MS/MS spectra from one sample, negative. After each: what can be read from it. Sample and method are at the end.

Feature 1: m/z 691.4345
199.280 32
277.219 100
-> Tentative composition C37H65NaO8P-. Another ion of the same compound would help confirm this. Elutes at 11.1 min. Collision energy 30.

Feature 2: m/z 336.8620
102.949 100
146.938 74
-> Reads as inorganic or metal-containing ion. Estimated probability 0.80. Elutes at 11.9 min. Collision energy 30.

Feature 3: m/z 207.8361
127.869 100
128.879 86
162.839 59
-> Reads as inorganic or metal-containing ion. This scan alone may not settle the call. Estimated probability 0.78. Elutes at 11.4 min. Collision energy 30.

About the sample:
Organism or sample type: Ipomoea batatas
Mass spectrometer: Shimadzu LCMS-9030
Extract: 80% methanol
Strain: Atacama
Material: leaves
Method: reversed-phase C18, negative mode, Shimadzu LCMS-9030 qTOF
Sample: number: 1
Data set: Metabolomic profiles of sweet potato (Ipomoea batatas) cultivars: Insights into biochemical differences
